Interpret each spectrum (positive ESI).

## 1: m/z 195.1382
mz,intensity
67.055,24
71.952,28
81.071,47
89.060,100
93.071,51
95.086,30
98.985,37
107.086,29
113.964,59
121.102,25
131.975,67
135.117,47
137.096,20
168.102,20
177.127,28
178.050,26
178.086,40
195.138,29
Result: Losses from the precursor: H2O to 177.127, C2H4O2 to 135.117. Ion C12H19O2+, likely [M+H]+ of C12H18O2; structure open. (p = 0.82). Eluted at 16.5 min.

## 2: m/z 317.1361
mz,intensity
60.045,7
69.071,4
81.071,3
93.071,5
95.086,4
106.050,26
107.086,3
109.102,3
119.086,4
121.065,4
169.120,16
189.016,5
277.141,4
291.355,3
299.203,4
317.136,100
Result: Best ion formula, uncertain: C16H22NaO5+. This scan alone may not settle the call. (p = 0.76). Eluted at 16.6 min.

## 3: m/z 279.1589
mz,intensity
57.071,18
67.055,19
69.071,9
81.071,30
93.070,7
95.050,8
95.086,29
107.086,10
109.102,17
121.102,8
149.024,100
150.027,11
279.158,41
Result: Ion C16H23O4+, likely [M+H]+ of C16H22O4; structure open. Likely class: Benzene and substituted derivatives. (p = 0.97). Eluted at 16.6 min.
Ranked candidates for C16H22O4 [M+H]+: Dibutyl phthalate, CCCCOC(=O)c1ccccc1C(=O)OCCCC: 0.30; Diisobutyl phthalate, CC(C)COC(=O)c1ccccc1C(=O)OCC(C)C: 0.06; other: 0.64

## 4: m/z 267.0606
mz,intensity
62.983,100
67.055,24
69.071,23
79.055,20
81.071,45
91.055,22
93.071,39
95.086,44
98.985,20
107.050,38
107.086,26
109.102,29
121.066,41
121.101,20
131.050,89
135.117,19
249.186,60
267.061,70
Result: Low-mass fragments fit 107.050 C7H7O+, 81.071 C6H9+, 79.055 C6H7+, 69.071 C5H9+. No formula scored well. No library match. Eluted at 16.6 min.

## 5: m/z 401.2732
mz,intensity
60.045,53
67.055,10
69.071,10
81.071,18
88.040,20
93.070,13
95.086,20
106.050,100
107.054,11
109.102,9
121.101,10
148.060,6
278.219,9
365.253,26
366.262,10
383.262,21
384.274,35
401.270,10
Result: Losses from the precursor: 2 H2O to 365.253. Ion C21H38NO6+, likely [M+H]+ of C21H37NO6; structure open. The selected precursor is its M+1 isotope peak. (p = 0.75). Eluted at 16.6 min.

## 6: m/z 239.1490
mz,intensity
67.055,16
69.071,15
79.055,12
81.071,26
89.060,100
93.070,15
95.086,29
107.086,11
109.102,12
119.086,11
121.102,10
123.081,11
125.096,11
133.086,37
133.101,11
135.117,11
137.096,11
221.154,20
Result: Best ion formula, uncertain: C10H23O6+. (p = 0.81). Eluted at 16.6 min.

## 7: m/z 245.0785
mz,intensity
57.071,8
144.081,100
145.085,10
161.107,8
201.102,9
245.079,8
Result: Composition C12H14NaO4+; not identified further. Another ion of the same compound would help confirm this. Much of the strong signal is not assigned to this ion. Eluted at 16.6 min.

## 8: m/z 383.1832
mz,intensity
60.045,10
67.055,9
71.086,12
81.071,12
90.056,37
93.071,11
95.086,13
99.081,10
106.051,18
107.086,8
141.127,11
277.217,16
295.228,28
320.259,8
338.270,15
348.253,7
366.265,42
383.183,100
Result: Low-mass fragments fit 106.051 C3H8NO3+, 95.086 C7H11+, 93.071 C7H9+, 90.056 C3H8NO2+, 81.071 C6H9+. No formula scored well. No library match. Eluted at 16.6 min.

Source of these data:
Organism: Cyrtopodium glutiniferum
Mass spectrometer: Q Exactive Plus
Preparation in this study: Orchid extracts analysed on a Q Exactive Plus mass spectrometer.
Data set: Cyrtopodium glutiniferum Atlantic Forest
